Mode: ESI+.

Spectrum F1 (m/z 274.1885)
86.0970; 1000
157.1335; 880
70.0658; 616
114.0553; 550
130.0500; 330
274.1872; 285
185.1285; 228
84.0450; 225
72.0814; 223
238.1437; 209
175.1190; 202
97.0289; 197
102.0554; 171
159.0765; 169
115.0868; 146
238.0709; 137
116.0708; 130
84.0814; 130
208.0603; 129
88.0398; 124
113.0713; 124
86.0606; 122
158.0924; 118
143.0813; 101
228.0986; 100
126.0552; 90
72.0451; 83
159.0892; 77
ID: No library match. No formula scored well. Fragments with one fitting formula: 159.0765 C6H11N2O3+, 158.0924 C6H12N3O2+, 157.1335 C8H17N2O+, 143.0813 C6H11N2O2+, 115.0868 C5H11N2O+, 113.0713 C5H9N2O+, 86.0970 C5H12N+, 86.0606 C4H8NO+, 84.0814 C5H10N+, 84.0450 C4H6NO+. Commonly read as 86.0970 (leucine or isoleucine immonium), 84.0450 (glutamate or glutamine fragment), though other structures fit. RT 201 s.

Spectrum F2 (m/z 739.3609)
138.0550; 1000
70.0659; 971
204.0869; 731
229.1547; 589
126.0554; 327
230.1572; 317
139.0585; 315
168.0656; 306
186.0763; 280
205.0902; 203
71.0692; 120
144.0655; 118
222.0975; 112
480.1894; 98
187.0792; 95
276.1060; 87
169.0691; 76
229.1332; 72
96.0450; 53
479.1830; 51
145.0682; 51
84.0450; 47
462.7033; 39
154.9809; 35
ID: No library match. No formula scored well. Fragments with one fitting formula: 168.0656 C8H10NO3+, 144.0655 C6H10NO3+, 138.0550 C7H8NO2+, 126.0554 C6H8NO2+. RT 261 s.

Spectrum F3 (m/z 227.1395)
70.0658; 1000 <C4H8N+>
227.1383; 971 <C11H19N2O3+ (precursor)>
130.0864; 589 <C6H12NO2+ loss of C5H7NO>
185.0922; 539 <C8H13N2O3+ loss of C3H6>
128.0708; 384 <C6H10NO2+ loss of C5H9NO>
82.0657; 384 <C5H8N+>
84.0814; 279 <C5H10N+>
141.1022; 228 <C7H13N2O+ loss of C4H6O2>
116.0709; 170 <C5H10NO2+>
123.0919; 162 <C7H11N2+>
209.0920; 143
112.0760; 109 <C6H10NO+>
84.0450; 93 <C4H6NO+>
126.0549; 93 <C6H8NO2+>
97.0766; 84 <C5H9N2+>
181.0973; 81 <C9H13N2O2+ loss of C2H6O>
181.1333; 77 <C10H17N2O+ loss of CH2O2>
98.0605; 75 <C5H8NO+>
112.0395; 68 <C5H6NO2+>
114.0554; 64 <C5H8NO2+>
209.1282; 63 <C11H17N2O2+ loss of H2O>
80.0500; 58 <C5H6N+>
167.0809; 55 <C8H11N2O2+ loss of C3H8O>
139.0863; 50 <C7H11N2O+ loss of C4H8O2>
100.0759; 43 <C5H10NO+>
110.0599; 42 <C6H8NO+>
143.0813; 42 <C6H11N2O2+ loss of C5H8O>
165.0661; 40
ID: Ion formula probably C11H19N2O3+. Class: Carboxylic acids and derivatives. RT 215 s.

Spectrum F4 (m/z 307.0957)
124.0759; 1000 <C7H10NO+>
142.0864; 925 <C7H12NO2+>
80.0501; 412 <C5H6N+>
307.0959; 360 <C11H19N2O6S+ (precursor)>
81.0705; 334 <C6H9+>
160.0969; 142 <C7H14NO3+>
122.0273; 98 <C3H8NO2S+>
96.0813; 79 <C6H10N+>
186.0762; 54 <C8H12NO4+>
79.0549; 52 <C6H7+>
261.0904; 50 <C10H17N2O4S+ loss of CH2O2>
82.0657; 34
ID: C11H19N2O6S+; most likely C11H18N2O6S as [M+H]+. No structure assigned. Class: Carboxylic acids and derivatives. RT 236 s.

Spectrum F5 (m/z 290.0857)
142.0500; 1000 <C6H8NO3+>
157.0496; 896
250.0920; 688
202.0711; 686 <C7H9N5NaO+ loss of C3H4O3>
160.0605; 564
114.0553; 488 <C5H8NO2+>
97.0289; 388 <C5H5O2+>
85.0291; 385 <C4H5O2+>
169.0497; 373
112.0397; 352 <C5H6NO2+>
187.0602; 346
132.0657; 341 <C5H10NO3+>
125.0236; 271 <C6H5O3+>
96.0451; 270 <C5H6NO+>
124.0396; 234 <C6H6NO2+>
113.0238; 226 <C5H5O3+>
98.0605; 186 <C5H8NO+>
117.0548; 165 <C5H9O3+>
222.0975; 147
86.0606; 134 <C4H8NO+>
84.0450; 123 <C4H6NO+>
131.0813; 110 <C5H11N2O2+>
156.0654; 102 <C7H10NO3+>
72.0450; 99 <C3H6NO+>
102.0554; 98 <C4H8NO2+>
138.0548; 89 <C7H8NO2+>
70.0658; 87 <C4H8N+>
204.0865; 85 <C7H11N5NaO+ loss of C3H2O3>
ID: C10H13N5NaO4+; most likely C10H13N5O4 as [M+Na]+. No structure assigned. A better scan would help confirm this. RT 252 s.
Candidates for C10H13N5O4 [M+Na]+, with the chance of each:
- 2'-Deoxyguanosine, N=c1nc(O)c2ncn(C3CC(O)C(CO)O3)c2[nH]1 (20%)
- other (80%)

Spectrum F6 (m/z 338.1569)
150.0775; 1000 <C6H8N5+>
338.1571; 164 <C13H20N7O4+ (precursor)>
128.0708; 108 <C6H10NO2+>
192.0879; 76 <C8H10N5O+>
86.0606; 73 <C4H8NO+>
97.0288; 32
98.0605; 31
ID: C13H20N7O4+; most likely C13H19N7O4 as [M+H]+. No structure assigned. Class: Purine nucleosides. RT 230 s.

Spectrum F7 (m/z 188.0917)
128.0707; 1000 <C6H10NO2+ loss of C2H4O2>
71.0498; 302 <C4H7O+>
90.0554; 139 <C3H8NO2+ loss of C5H6O2>
188.0917; 134 <C8H14NO4+ (precursor)>
170.0811; 113 <C8H12NO3+ loss of H2O>
100.0761; 75 <C5H10NO+ loss of C3H4O3>
72.0450; 67 <C3H6NO+>
160.0968; 49 <C7H14NO3+ loss of CO>
142.0862; 47 <C7H12NO2+ loss of CH2O2>
124.0758; 35
ID: C8H14NO4+; most likely C8H13NO4 as [M+H]+. No structure assigned. RT 222 s.

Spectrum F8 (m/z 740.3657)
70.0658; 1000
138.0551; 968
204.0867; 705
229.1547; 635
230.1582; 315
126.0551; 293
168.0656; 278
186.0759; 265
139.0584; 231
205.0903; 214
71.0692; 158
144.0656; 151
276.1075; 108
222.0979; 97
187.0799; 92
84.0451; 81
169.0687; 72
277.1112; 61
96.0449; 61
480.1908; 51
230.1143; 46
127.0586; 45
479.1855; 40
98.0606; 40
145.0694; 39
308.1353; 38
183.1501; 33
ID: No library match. No formula scored well. Fragments with one fitting formula: 168.0656 C8H10NO3+, 144.0656 C6H10NO3+, 138.0551 C7H8NO2+, 126.0551 C6H8NO2+, 96.0449 C5H6NO+. RT 218 s.

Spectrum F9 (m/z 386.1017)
187.1078; 1000 <C8H15N2O3+>
70.0658; 867 <C4H8N+>
143.0816; 395 <C6H11N2O2+>
144.0854; 228
173.1285; 177
97.0766; 168 <C5H9N2+>
198.0413; 122
265.0837; 119
72.0815; 103 <C4H10N+>
197.0378; 91 <C8H9N2O2S+>
311.0889; 87
175.1194; 77
86.0972; 69 <C5H12N+>
105.0701; 65 <C8H9+>
84.0812; 62 <C5H10N+>
98.0798; 59
151.0325; 55 <C7H7N2S+>
201.1232; 50 <C9H17N2O3+>
264.0811; 48 <C12H14N3O2S+>
288.1555; 44
101.0715; 42 <C4H9N2O+>
141.1026; 40
84.0450; 40
173.0921; 39
116.0707; 37
169.0972; 33
129.1028; 33
ID: Ion formula probably C15H20N3O7S+. This ion alone may not settle the call. RT 232 s.

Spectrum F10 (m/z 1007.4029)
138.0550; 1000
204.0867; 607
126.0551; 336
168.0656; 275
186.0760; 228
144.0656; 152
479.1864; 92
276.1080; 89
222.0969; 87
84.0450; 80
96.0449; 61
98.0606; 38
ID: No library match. No formula scored well. Fragments with one fitting formula: 168.0656 C8H10NO3+, 144.0656 C6H10NO3+, 138.0550 C7H8NO2+, 126.0551 C6H8NO2+, 96.0449 C5H6NO+, 84.0450 C4H6NO+. RT 204 s.

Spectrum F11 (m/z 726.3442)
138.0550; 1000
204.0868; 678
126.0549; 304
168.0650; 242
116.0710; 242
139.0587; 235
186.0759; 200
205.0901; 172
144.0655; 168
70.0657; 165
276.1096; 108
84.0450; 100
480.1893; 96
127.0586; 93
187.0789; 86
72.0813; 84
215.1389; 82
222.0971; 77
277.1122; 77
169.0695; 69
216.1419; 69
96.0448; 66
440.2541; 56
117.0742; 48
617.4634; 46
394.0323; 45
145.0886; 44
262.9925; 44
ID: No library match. No formula scored well. Fragments with one fitting formula: 144.0655 C6H10NO3+, 138.0550 C7H8NO2+, 126.0549 C6H8NO2+, 116.0710 C5H10NO2+, 96.0448 C5H6NO+, 84.0450 C4H6NO+, 72.0813 C4H10N+. RT 222 s.

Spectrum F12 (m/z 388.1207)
388.1212; 1000 <C14H23NNaO10+ (precursor)>
182.0789; 651 <C7H13NNaO3+>
226.0686; 362 <C8H13NNaO5+>
164.0683; 268 <C7H11NNaO2+>
86.0969; 168 <C5H12N+>
70.0658; 163 <C4H8N+>
72.0815; 79 <C4H10N+>
84.0814; 56 <C5H10N+>
173.0919; 54
84.0452; 43 <C4H6NO+>
116.0709; 37 <C5H10NO2+>
129.1024; 36
197.1283; 35
128.0704; 35 <C6H10NO2+>
176.1032; 34
71.0689; 33
159.0767; 32
286.7611; 30
181.8861; 29
96.0812; 29 <C6H10N+>
139.0308; 29
95.9488; 29
371.2231; 28
144.0811; 28 <C10H10N+>
170.0261; 27
278.2471; 27
284.1999; 27
130.0862; 26 <C6H12NO2+>
ID: C14H23NNaO10+; most likely C14H23NO10 as [M+Na]+. No structure assigned. RT 267 s.

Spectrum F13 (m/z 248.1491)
72.0815; 1000 <C4H10N+>
150.0583; 225
86.0970; 85 <C5H12N+>
203.1471; 75
87.1003; 65
133.0319; 55
70.0658; 54 <C4H8N+>
104.0532; 53
133.1056; 46
203.1090; 46
138.0551; 44
132.1020; 38
129.1106; 35
73.0291; 33
74.0608; 32
231.0760; 31
157.0763; 30
ID: C11H22NO5+; most likely C11H21NO5 as [M+H]+. No structure assigned. Class: Carboxylic acids and derivatives. RT 206 s.

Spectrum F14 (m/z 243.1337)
86.0970; 1000 <C5H12N+>
84.0450; 819 <C4H6NO+>
132.1021; 556 <C6H14NO2+>
197.1286; 518 <C10H17N2O2+ loss of CH2O2>
121.0651; 191 <C8H9O+>
243.1340; 187 <C11H19N2O4+ (precursor)>
84.0814; 76 <C5H10N+>
129.0661; 67 <C5H9N2O2+>
141.0659; 55 <C6H9N2O2+>
225.1233; 51 <C11H17N2O3+ loss of H2O>
128.0709; 42 <C6H10NO2+>
70.0659; 41 <C4H8N+>
ID: C11H19N2O4+; most likely C11H18N2O4 as [M+H]+. No structure assigned. Class: Carboxylic acids and derivatives. RT 231 s.
Candidates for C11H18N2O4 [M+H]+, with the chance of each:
- 3-(5-butan-2-yl-3,6-dioxopiperazin-2-yl)propanoic acid, CCC(C)C1NC(=O)C(CCC(=O)O)NC1=O (4%)
- PyroglutamylIsoleucine, CCC(C)C(NC(=O)C1CCC(=O)N1)C(=O)O (4%)
- Pyroglutamylleucine, CC(C)CC(NC(=O)C1CCC(=O)N1)C(=O)O (4%)
- other (88%)

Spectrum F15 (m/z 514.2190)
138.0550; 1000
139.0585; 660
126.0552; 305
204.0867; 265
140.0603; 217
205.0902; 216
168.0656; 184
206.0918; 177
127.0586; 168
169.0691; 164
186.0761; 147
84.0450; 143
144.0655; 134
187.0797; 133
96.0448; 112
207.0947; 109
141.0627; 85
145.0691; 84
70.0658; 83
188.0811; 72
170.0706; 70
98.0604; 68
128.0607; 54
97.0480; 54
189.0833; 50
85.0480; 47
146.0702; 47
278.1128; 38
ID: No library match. No formula scored well. Fragments with one fitting formula: 168.0656 C8H10NO3+, 144.0655 C6H10NO3+, 138.0550 C7H8NO2+, 126.0552 C6H8NO2+, 98.0604 C5H8NO+, 96.0448 C5H6NO+. RT 199 s.

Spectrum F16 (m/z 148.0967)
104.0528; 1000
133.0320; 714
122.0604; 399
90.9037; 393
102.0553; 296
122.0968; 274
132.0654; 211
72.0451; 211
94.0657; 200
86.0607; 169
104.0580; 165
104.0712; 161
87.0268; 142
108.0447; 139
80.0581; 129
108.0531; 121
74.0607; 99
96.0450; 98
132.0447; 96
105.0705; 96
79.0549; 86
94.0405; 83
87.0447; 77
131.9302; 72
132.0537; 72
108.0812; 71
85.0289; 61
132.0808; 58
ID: The ion is C6H14NO3+. Some main peaks are unassigned, so the spectrum may be mixed. RT 240 s.

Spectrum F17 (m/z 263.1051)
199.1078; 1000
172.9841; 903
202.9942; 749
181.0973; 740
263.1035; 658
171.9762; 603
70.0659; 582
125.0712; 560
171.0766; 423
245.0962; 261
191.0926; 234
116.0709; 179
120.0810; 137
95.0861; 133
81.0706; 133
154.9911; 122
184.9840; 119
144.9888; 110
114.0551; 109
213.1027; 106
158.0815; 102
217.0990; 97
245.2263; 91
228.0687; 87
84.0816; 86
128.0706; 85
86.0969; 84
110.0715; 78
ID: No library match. No formula scored well. Fragments with one fitting formula: 171.0766 C7H11N2O3+, 158.0815 C7H12NO3+, 128.0706 C6H10NO2+, 125.0712 C6H9N2O+, 120.0810 C8H10N+, 116.0709 C5H10NO2+, 114.0551 C5H8NO2+, 110.0715 C5H8N3+, 95.0861 C7H11+, 86.0969 C5H12N+. RT 256 s.

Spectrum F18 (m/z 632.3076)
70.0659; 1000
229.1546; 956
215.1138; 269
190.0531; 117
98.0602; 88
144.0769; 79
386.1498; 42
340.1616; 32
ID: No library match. No formula scored well. Fragments with one fitting formula: 144.0769 C5H10N3O2+, 98.0602 C5H8NO+. RT 263 s.

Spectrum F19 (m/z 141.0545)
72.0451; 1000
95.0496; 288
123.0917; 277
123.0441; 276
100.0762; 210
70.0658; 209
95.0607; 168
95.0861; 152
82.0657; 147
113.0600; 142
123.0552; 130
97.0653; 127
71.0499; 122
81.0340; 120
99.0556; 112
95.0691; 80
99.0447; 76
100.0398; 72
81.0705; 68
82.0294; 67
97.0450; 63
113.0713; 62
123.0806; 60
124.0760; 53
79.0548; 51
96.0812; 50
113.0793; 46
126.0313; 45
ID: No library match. No formula scored well. Neutral losses: H2O to 123.0441, CO to 113.0600, CO2 to 97.0653, CH2O2 to 95.0496. Fragments with one fitting formula: 123.0441 C7H7O2+, 113.0600 C6H9O2+, 100.0398 C4H6NO2+, 99.0556 C4H7N2O+, 97.0653 C6H9O+, 95.0607 C5H7N2+, 95.0496 C6H7O+, 81.0340 C5H5O+, 79.0548 C6H7+. RT 269 s.

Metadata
Organism or sample type: Streptomyces clavuligerus
Instrument: Q Exactive
Sample: genotype: nocE overexpression; extract: methanol
Study: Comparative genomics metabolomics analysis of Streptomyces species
